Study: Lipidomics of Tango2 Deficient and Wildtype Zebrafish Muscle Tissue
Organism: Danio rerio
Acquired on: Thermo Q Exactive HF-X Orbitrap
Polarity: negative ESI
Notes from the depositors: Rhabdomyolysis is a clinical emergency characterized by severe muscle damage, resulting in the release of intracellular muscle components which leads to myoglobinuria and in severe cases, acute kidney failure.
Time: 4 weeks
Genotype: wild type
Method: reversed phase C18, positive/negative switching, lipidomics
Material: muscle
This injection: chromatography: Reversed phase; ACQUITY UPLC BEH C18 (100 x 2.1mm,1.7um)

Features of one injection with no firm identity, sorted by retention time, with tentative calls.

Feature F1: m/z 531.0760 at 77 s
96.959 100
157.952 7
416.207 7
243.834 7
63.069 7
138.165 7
Reads as inorganic or metal-containing ion. (p = 0.65) The spectrum may be mixed.

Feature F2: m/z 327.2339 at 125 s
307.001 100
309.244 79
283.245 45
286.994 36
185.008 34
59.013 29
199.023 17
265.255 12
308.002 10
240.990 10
Tentative composition C22H31O2-. Possibly formed in the source. The spectrum may be mixed.

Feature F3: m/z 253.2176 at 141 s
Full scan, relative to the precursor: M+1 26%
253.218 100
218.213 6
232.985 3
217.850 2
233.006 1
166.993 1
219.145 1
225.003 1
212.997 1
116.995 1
Tentative composition C16H29O2-.

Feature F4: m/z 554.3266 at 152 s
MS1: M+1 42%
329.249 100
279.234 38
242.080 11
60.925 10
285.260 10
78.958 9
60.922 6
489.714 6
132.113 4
C29H49NO7P-; most likely C29H50NO7P as [M-H]-. No structure assigned. (p = 0.87).
Peaks: 242.080 C7H17NO6P-; 279.234 C18H31O2-; 285.260 C21H33-; 329.249 C22H33O2-
Candidates for C29H50NO7P [M-H]-, with the chance of each: CCCCCC=CCC=CCC=CCC=CCC=CCCC(=O)OCC(O)COP(=O)(O)OCCN(C)C (in silico) (0.19); other (0.81)

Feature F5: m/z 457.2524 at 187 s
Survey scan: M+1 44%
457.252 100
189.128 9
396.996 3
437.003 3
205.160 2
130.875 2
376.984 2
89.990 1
Tentative composition C27H38O4P-. Possibly formed in the source.

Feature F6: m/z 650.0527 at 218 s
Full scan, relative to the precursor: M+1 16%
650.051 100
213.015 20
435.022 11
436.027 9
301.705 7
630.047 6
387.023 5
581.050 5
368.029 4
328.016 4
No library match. Formula: undetermined. Precursor loses HF to 630.047.

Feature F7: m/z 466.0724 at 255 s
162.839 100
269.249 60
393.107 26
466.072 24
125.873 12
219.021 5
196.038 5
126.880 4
Reads as inorganic or metal-containing ion. (p = 0.80) The spectrum may be mixed.

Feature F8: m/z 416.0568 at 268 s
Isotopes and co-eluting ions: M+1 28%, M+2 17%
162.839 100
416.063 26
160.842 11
Reads as inorganic or metal-containing ion. (p = 0.80)
